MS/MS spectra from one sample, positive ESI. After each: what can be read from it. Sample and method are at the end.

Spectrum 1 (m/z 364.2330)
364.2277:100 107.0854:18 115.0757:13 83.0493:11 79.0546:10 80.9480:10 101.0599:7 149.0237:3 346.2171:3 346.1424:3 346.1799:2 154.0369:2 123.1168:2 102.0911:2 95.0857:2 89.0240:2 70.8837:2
Tentative formulas, best first: C17H34NO7+ (score 0.72, explains 69%). If C17H34NO7+: peaks explained: 149.0237 C8H5O3+, 123.1168 C9H15+, 115.0757 C6H11O2+, 107.0854 C8H11+, 101.0599 C5H9O2+, 95.0857 C7H11+, 89.0240 C3H5O3+, 83.0493 C5H7O+, 79.0546 C6H7+. Observed at 3.2 min.

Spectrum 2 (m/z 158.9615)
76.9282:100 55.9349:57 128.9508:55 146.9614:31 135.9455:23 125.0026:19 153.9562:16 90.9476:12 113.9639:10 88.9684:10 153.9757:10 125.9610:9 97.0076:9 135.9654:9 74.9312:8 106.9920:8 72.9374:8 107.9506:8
Reads as inorganic or metal-containing ion. Observed at 3.1 min.

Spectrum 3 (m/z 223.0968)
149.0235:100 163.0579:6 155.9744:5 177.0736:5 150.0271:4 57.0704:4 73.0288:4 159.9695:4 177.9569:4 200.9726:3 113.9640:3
Ion C12H15O4+, likely [M+H]+ of C12H14O4; structure open. This scan alone may not settle the call. Observed at 3.2 min.
Peak formulas, by exact mass: 149.0235 C8H5O3+ (loss of C4H10O)
Structure candidates for C12H14O4 [M+H]+, most likely first: Monobutyl phthalate, CCCCOC(=O)c1ccccc1C(=O)O, p=0.09; Diethyl phthalate, CCOC(=O)c1ccccc1C(=O)OCC, p=0.05; none of these, p=0.86

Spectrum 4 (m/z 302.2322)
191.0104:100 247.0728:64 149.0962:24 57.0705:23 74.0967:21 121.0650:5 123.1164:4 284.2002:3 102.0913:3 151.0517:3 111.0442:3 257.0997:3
Composition C16H32NO4+; not identified further. This scan alone may not settle the call. Much of the strong signal is not assigned to this ion. Observed at 3.2 min.

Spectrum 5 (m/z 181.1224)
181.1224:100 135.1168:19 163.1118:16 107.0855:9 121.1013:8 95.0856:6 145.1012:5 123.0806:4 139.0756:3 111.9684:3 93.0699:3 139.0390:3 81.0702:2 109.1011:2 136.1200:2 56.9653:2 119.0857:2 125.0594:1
Likely Dihydroactinidiolide, CC1(C)CCCC2(C)OC(=O)C=C12 (C11H16O2, [M+H]+). Observed at 3.2 min.
Peak formulas, by exact mass: 181.1224 C11H17O2+ (precursor); 163.1118 C11H15O+ (loss of H2O); 145.1012 C11H13+ (loss of 2 H2O); 139.0756 C8H11O2+ (loss of C3H6); 135.1168 C10H15+ (loss of CH2O2); 125.0594 C7H9O2+ (loss of C4H8); 123.0806 C8H11O+ (loss of C3H6O); 121.1013 C9H13+ (loss of C2H4O2); 119.0857 C9H11+ (loss of C2H6O2); 109.1011 C8H13+ (loss of C3H4O2); 107.0855 C8H11+ (loss of C3H6O2); 95.0856 C7H11+ (loss of C4H6O2); 93.0699 C7H9+ (loss of C4H8O2); 81.0702 C6H9+ (loss of C5H8O2)
Structure candidates for C11H16O2 [M+H]+, most likely first: Dihydroactinidiolide, CC1(C)CCCC2(C)OC(=O)C=C12, p=0.82; none of these, p=0.18

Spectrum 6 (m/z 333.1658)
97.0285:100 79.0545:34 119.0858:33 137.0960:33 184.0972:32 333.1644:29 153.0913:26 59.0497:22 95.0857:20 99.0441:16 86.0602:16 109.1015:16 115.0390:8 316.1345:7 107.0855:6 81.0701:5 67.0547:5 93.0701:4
Best ion formula, uncertain: C17H26NaO5+. Another ion of the same compound would help confirm this. Observed at 3.3 min.
Peak formulas, by exact mass: 333.1644 C17H26NaO5+ (precursor); 153.0913 C9H13O2+ (loss of C8H13NaO3); 137.0960 C9H13O+ (loss of C8H13NaO4); 119.0858 C9H11+; 115.0390 C5H7O3+; 109.1015 C8H13+; 107.0855 C8H11+; 99.0441 C5H7O2+; 97.0285 C5H5O2+; 95.0857 C7H11+; 93.0701 C7H9+; 81.0701 C6H9+; 79.0545 C6H7+; 67.0547 C5H7+; 59.0497 C3H7O+

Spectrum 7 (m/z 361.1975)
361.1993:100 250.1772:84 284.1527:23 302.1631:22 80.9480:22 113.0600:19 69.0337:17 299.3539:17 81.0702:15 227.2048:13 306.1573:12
Best ion formula, uncertain: C19H30NaO5+. Another ion of the same compound would help confirm this. Observed at 3.3 min.
Peak formulas, by exact mass: 361.1993 C19H30NaO5+ (precursor); 113.0600 C6H9O2+; 81.0702 C6H9+; 69.0337 C4H5O+

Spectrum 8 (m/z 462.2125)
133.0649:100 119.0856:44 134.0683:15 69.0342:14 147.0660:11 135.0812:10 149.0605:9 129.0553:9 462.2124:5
Ion C24H32NO8+, likely [M+NH4]+ of C24H28O8; structure open. Observed at 3.2 min.
Peak formulas, by exact mass: 462.2124 C24H32NO8+ (precursor); 149.0605 C9H9O2+; 147.0660 C6H11O4+; 135.0812 C9H11O+; 133.0649 C9H9O+; 129.0553 C6H9O3+; 119.0856 C9H11+; 69.0342 C4H5O+

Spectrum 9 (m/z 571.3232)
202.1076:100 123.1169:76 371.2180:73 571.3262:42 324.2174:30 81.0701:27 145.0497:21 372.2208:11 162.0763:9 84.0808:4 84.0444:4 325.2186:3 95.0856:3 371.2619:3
Small ions: 123.1169 C9H15+, 81.0701 C6H9+. Observed at 3.2 min.

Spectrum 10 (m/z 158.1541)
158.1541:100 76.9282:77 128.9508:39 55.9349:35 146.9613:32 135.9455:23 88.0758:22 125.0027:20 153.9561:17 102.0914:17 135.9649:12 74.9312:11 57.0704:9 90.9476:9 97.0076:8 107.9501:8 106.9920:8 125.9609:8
Best ion formula, uncertain: C9H20NO+. Much of the strong signal is not assigned to this ion. Observed at 3.3 min.

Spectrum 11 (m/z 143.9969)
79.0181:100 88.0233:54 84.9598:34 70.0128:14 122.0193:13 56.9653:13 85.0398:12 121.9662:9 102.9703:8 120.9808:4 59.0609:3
Small ions: 79.0181 C5H3O+. Observed at 3.2 min.

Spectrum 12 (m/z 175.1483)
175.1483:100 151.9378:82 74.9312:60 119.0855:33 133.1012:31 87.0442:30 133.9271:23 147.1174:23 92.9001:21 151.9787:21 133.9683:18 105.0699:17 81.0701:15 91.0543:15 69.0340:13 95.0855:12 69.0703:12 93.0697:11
Best ion formula, uncertain: C13H19+. May be an in-source fragment. Observed at 3.2 min.

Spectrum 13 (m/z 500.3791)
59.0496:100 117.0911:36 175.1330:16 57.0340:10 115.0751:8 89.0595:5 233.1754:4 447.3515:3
Likely PPG (8), CC(O)COC(C)COC(C)COC(C)COC(C)COC(C)COC(C)COC(C)CO (C24H50O9, [M+NH4]+). Observed at 3.3 min.
Peak formulas, by exact mass: 175.1330 C9H19O3+; 117.0911 C6H13O2+; 115.0751 C6H11O2+; 89.0595 C4H9O2+; 59.0496 C3H7O+; 57.0340 C3H5O+
Structure candidates for C24H50O9 [M+NH4]+, most likely first: PPG (8), CC(O)COC(C)COC(C)COC(C)COC(C)COC(C)COC(C)COC(C)CO, p=0.72; CC(O)COC(C)COC(C)COC(C)COCC(C)OCC(C)OCC(C)OCC(C)O, p=0.06; none of these, p=0.22

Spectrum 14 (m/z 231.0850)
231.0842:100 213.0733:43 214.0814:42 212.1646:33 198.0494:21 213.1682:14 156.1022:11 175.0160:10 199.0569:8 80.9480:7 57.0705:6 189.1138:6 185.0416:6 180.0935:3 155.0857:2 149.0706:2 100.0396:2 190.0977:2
Ion C14H15OS+, likely [M+H]+ of C14H14OS; structure open. Observed at 3.2 min.
Peak formulas, by exact mass: 231.0842 C14H15OS+ (precursor); 214.0814 C14H14S+•; 213.0733 C14H13S+ (loss of H2O); 199.0569 C13H11S+ (loss of CH4O); 198.0494 C13H10S+•; 185.0416 C12H9S+ (loss of C2H6O); 155.0857 C12H11+ (loss of C2H4OS); 57.0705 C4H9+ (loss of C10H6OS)

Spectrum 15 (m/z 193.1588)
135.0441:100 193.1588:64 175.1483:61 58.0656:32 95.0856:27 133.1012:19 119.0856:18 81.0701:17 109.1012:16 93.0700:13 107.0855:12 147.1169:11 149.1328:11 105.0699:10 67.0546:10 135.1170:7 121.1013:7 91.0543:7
Composition C13H21O+; not identified further. May be an in-source fragment. Observed at 3.3 min.
Peak formulas, by exact mass: 193.1588 C13H21O+ (precursor); 175.1483 C13H19+ (loss of H2O); 149.1328 C11H17+ (loss of C2H4O); 147.1169 C11H15+ (loss of C2H6O); 135.1170 C10H15+ (loss of C3H6O); 133.1012 C10H13+ (loss of C3H8O); 121.1013 C9H13+ (loss of C4H8O); 119.0856 C9H11+ (loss of C4H10O); 109.1012 C8H13+ (loss of C5H8O); 107.0855 C8H11+ (loss of C5H10O); 105.0699 C8H9+ (loss of C5H12O); 95.0856 C7H11+ (loss of C6H10O); 93.0700 C7H9+ (loss of C6H12O); 91.0543 C7H7+ (loss of C6H14O); 81.0701 C6H9+ (loss of C7H12O); 67.0546 C5H7+ (loss of C8H14O)

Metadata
Source given for the study: environmental samples
Instrument: Q Exactive
Study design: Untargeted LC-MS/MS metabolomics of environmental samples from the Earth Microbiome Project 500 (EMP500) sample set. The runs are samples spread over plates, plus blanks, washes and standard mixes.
Preparation in this study: C18 reversed-phase UHPLC on a Thermo Q Exactive, positive-mode data-dependent LC-MS/MS.
Sample: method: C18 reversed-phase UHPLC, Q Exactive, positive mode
Data set: EMP 500 Metabolomics
Repository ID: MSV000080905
